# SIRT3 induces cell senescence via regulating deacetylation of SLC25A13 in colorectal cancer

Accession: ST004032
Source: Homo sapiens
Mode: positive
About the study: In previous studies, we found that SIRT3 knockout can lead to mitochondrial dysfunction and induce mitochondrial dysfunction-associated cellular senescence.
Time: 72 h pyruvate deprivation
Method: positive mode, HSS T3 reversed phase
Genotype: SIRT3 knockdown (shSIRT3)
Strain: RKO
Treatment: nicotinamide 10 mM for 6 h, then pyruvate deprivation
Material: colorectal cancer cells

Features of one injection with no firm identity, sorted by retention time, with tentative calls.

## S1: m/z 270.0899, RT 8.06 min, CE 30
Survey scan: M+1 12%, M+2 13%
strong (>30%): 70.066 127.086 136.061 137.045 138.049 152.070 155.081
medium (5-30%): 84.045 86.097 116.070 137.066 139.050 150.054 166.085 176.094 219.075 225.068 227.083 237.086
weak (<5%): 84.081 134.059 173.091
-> Likely Inosine, O=c1nc[nH]c2c1ncn2C1OC(CO)C(O)C1O (C10H12N4O5, [M+H]+). Class: Purine nucleosides. What was isolated is the M+1 isotope of that ion.

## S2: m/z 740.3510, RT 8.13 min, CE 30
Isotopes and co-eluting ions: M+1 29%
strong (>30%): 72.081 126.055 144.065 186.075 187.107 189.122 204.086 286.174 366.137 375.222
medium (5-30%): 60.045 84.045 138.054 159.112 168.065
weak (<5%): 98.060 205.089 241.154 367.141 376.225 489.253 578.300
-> By mass alone: 144.065 C6H10NO3+, 126.055 C6H8NO2+, 84.045 C4H6NO+, 72.081 C4H10N+, 60.045 C2H6NO+.

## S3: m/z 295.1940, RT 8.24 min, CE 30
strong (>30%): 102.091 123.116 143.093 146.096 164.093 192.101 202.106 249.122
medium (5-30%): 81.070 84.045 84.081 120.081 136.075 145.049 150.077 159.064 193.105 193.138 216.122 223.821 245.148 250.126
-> By mass alone: 146.096 C10H12N+, 123.116 C9H15+, 120.081 C8H10N+, 84.081 C5H10N+, 84.045 C4H6NO+, 81.070 C6H9+. The spectrum may be mixed.

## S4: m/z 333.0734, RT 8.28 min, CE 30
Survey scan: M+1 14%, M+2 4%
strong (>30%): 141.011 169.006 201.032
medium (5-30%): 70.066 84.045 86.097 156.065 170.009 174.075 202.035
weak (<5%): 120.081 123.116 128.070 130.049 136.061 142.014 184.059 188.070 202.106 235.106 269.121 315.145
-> Likely COC(=O)Cc1cn(C2OC(CO)C(O)C2O)c(=S)[nH]c1=O (C12H16N2O7S, [M+H]+). Class: Pyrimidine nucleosides.
Chance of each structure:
  COC(=O)Cc1cn(C2OC(CO)C(O)C2O)c(=S)[nH]c1=O as [M+H]+ (0.71)
  COC(=O)CSc1[nH]c(=O)cc[n+]1C1OC(CO)C(O)C1O as [M+H]+ (0.04)
  none of these (0.25)
Peak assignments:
  m/z 70.066 C4H8N+
  m/z 84.045 C4H6NO+
  m/z 86.097 C5H12N+
  m/z 120.081 C8H10N+
  m/z 123.116 C9H15+
  m/z 141.011 C5H5N2OS+ (loss of C7H12O6)
  m/z 156.065 C7H10NO3+ (loss of C5H7NO4S)
  m/z 169.006 C6H5N2O2S+ (loss of C6H12O5)
  m/z 174.075 C7H12NO4+ (loss of C5H5NO3S)
  m/z 188.070 C11H10NO2+ (loss of CH7NO5S)
  m/z 201.032 C7H9N2O3S+ (*n1cc(CC(=O)OC)c(=O)[nH]c1=S)
  m/z 202.106 C9H16NO4+ (loss of C3HNO3S)

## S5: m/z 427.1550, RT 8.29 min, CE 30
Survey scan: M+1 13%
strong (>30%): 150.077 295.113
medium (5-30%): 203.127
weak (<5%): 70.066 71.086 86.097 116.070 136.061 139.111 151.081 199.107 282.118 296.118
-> Tentatively CC(O)C(NC(=O)N(C)c1ncnc2c1ncn2C1OC(CO)C(O)C1O)C(=O)O (C16H22N6O8, [M+H]+). Class: Purine nucleosides.
Chance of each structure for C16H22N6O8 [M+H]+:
  CC(O)C(NC(=O)N(C)c1ncnc2c1ncn2C1OC(CO)C(O)C1O)C(=O)O (0.67)
  CN(C(=O)NC1OCC(O)C1O)c1ncnc2c1ncn2C1OC(CO)C(O)C1O (0.04)
  CC(O)C(NC(=O)N(C)c1ncnc2c1ncn2C1(CO)OCC(O)C1O)C(=O)O (0.03)
  none of these (0.26)
Peak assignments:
  m/z 70.066 C4H8N+
  m/z 203.127 C10H19O4+

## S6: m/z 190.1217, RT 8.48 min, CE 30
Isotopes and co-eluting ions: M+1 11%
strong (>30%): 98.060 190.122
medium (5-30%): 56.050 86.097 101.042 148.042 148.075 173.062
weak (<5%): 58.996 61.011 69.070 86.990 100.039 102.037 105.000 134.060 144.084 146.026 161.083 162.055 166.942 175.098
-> Best ion formula, uncertain: C12H16NO+.
Peak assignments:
  m/z 56.050 C3H6N+ (loss of C9H10O)
  m/z 69.070 C5H9+ (loss of C7H7NO)
  m/z 86.097 C5H12N+ (loss of C7H4O)
  m/z 98.060 C5H8NO+ (loss of C7H8)
  m/z 134.060 C8H8NO+ (loss of C4H8)
  m/z 148.075 C9H10NO+ (loss of C3H6)
  m/z 190.122 C12H16NO+ precursor

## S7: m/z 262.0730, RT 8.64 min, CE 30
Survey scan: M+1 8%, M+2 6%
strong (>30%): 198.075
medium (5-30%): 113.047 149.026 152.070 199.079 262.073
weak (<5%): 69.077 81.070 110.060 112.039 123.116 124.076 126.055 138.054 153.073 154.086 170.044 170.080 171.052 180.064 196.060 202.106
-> Best ion formula, uncertain: C10H16NO5S+. This spectrum alone may not be enough to confirm it.
Chance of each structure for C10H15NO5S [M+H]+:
  CSCCC(NC(=O)C1CCC(=O)O1)C(=O)O (in silico) (0.04)
  CSCCC(NC(=O)C1=COCCO1)C(=O)O (0.03)
  CSCCC(NC(=O)CCC(=O)C=O)C(=O)O (in silico) (0.03)
  none of these (0.90)
Peak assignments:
  m/z 149.026 C5H9O3S+ (loss of C5H7NO2)
  m/z 152.070 C8H10NO2+ (loss of C2H6O3S)
  m/z 154.086 C8H12NO2+ (loss of C2H4O3S)
  m/z 198.075 C9H12NO4+ (loss of CH4OS)
  m/z 262.073 C10H16NO5S+ precursor

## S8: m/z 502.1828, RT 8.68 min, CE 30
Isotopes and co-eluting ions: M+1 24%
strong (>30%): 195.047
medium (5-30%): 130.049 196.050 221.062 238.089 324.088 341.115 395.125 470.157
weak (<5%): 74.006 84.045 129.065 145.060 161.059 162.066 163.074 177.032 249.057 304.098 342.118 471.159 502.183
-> Formula candidates: C21H32N3O9S+, score 0.32. By mass alone: 130.049 C5H8NO3+.

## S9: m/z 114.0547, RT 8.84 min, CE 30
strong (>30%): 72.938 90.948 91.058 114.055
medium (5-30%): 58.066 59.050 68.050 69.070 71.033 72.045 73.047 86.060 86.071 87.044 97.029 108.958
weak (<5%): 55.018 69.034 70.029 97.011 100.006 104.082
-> Ion formula C5H8NO2+; adduct and structure open. May be an in-source fragment. The spectrum may be mixed.

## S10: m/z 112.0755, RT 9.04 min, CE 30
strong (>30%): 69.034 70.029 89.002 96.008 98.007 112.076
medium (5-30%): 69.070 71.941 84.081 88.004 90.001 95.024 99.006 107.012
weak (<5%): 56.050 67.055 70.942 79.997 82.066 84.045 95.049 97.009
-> Likely formula C6H9NO ([M+H]+, ion C6H10NO+). The spectrum may be mixed.
Chance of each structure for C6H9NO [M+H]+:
  N-Vinyl-2-pyrrolidone, C=CN1CCCC1=O (0.43)
  1-(aziridin-1-yl)-2-methylprop-2-en-1-one, C=C(C)C(=O)N1CC1 (0.04)
  1-(aziridin-1-yl)but-2-en-1-one, CC=CC(=O)N1CC1 (0.04)
  aziridin-1-yl(cyclopropyl)methanone, O=C(C1CC1)N1CC1 (0.03)
  N-ethylidene-2-methylprop-2-enamide, C=C(C)C(=O)N=CC (0.03)
  none of these (0.43)
Peak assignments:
  m/z 69.034 C4H5O+ (loss of C2H5N)
  m/z 69.070 C5H9+ (loss of HNCO)
  m/z 70.029 C3H4NO+ (loss of C3H6)
  m/z 82.066 C5H8N+ (loss of CH2O)
  m/z 84.081 C5H10N+ (loss of CO)
  m/z 112.076 C6H10NO+ precursor

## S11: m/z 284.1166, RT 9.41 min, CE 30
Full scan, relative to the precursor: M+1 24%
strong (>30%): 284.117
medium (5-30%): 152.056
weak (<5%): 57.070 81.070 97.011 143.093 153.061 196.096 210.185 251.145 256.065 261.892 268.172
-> No annotation.

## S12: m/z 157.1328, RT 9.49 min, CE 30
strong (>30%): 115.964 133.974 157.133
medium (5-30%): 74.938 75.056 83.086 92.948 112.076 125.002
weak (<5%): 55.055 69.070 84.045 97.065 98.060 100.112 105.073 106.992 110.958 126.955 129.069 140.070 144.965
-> Best ion formula, uncertain: C8H17N2O+. This spectrum alone may not be enough to confirm it. Much of the strong signal is not assigned to this ion. The spectrum may be mixed.

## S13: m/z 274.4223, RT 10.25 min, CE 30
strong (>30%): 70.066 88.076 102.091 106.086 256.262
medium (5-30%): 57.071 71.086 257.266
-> By mass alone: 70.066 C4H8N+. The spectrum may be mixed.

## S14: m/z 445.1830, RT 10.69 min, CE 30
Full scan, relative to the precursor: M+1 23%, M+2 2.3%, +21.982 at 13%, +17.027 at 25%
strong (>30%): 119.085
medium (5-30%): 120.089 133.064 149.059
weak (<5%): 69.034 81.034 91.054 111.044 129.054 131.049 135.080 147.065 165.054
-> Likely formula C24H28O8 ([M+H]+, ion C24H29O8+).
Peak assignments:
  m/z 69.034 C4H5O+
  m/z 119.085 C9H11+
  m/z 133.064 C9H9O+
  m/z 149.059 C9H9O2+

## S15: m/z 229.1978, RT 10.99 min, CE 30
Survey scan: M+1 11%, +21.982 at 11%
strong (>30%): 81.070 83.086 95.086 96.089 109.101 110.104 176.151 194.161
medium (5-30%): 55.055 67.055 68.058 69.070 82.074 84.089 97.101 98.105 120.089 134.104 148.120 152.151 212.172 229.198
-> Ion formula C13H26NO2+; adduct and structure open. What was isolated is the M+1 isotope of that ion.
